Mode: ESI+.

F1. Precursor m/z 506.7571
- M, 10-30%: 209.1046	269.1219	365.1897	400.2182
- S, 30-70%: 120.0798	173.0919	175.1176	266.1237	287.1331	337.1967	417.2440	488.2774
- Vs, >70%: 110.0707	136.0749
Formula: undetermined. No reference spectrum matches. RT 3.1 min.

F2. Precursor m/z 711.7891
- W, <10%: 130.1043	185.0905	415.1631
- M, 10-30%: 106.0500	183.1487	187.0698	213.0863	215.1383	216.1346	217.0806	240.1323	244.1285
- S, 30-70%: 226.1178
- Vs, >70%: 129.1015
Low-mass fragments fit 106.0500 C3H8NO3+. Formula: undetermined. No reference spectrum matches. RT 3.8 min.

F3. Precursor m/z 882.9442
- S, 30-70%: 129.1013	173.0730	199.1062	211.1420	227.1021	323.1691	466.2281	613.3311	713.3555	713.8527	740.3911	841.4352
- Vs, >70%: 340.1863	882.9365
Formula: undetermined. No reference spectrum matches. RT 3.8 min.

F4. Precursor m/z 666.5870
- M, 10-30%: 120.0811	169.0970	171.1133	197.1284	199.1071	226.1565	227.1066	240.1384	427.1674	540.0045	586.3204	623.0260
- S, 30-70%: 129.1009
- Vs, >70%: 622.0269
Low-mass fragments fit 120.0811 C8H10N+. Formula: undetermined. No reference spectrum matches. RT 3.9 min.

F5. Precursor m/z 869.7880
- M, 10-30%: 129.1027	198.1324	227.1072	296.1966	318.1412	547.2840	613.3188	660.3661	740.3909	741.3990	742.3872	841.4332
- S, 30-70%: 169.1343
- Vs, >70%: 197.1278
Low-mass fragments fit 169.1343 C9H17N2O+. Formula: undetermined. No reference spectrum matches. RT 4.2 min.

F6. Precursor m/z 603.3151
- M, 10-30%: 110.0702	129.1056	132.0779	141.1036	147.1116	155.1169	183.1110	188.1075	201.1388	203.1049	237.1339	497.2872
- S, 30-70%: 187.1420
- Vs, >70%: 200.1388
Low-mass fragments fit 147.1116 C6H15N2O2+. Formula: undetermined. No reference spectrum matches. RT 5.1 min.

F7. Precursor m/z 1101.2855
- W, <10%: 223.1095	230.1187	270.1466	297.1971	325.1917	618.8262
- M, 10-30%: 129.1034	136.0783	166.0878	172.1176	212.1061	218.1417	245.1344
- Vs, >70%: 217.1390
Low-mass fragments fit 172.1176 C6H14N5O+. Formula: undetermined. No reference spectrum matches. RT 5.2 min.

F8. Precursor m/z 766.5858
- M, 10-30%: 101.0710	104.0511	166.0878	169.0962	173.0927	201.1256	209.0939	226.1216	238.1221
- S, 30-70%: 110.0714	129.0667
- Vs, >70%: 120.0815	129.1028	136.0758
Low-mass fragments fit 120.0815 C8H10N+, 101.0710 C4H9N2O+. Formula: undetermined. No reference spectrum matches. RT 5.4 min.

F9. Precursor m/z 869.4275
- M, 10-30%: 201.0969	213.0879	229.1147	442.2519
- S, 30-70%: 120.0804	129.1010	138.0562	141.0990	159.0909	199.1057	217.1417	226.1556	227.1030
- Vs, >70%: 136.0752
Low-mass fragments fit 159.0909 C10H11N2+, 120.0804 C8H10N+. Formula: undetermined. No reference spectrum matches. RT 5.9 min.

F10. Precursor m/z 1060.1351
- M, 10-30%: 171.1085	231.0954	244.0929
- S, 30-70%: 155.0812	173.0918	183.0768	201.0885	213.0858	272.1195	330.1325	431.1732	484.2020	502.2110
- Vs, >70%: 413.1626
Formula: undetermined. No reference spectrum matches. RT 5.9 min.

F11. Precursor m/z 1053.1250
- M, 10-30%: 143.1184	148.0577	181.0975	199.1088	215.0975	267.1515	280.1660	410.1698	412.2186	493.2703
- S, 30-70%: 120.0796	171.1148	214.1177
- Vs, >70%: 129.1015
Low-mass fragments fit 143.1184 C7H15N2O+. Formula: undetermined. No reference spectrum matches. RT 6.0 min.

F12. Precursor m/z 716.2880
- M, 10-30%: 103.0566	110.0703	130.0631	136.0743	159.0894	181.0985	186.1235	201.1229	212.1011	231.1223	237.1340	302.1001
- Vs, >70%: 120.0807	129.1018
Low-mass fragments fit 120.0807 C8H10N+. Formula: undetermined. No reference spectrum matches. RT 6.0 min.

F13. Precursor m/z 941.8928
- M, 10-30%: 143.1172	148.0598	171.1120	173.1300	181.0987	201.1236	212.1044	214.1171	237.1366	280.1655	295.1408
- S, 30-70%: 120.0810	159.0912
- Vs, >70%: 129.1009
Low-mass fragments fit 120.0810 C8H10N+. Formula: undetermined. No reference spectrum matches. RT 6.0 min.

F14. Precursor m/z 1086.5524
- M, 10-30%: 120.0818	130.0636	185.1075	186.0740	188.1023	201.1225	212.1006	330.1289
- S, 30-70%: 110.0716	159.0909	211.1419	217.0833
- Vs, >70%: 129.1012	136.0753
Low-mass fragments fit 159.0909 C10H11N2+. Formula: undetermined. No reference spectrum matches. RT 6.5 min.

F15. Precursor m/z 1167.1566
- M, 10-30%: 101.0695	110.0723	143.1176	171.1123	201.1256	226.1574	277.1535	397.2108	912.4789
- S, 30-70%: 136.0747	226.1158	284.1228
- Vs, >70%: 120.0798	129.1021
Low-mass fragments fit 101.0695 C4H9N2O+. Formula: undetermined. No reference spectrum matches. RT 6.6 min.

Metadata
Species: Homo sapiens
MS platform: maXis
Study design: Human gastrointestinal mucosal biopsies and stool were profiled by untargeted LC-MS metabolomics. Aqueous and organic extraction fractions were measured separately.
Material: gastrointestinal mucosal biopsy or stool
Method: aqueous extract, maXis
Title: Human dataset
MassIVE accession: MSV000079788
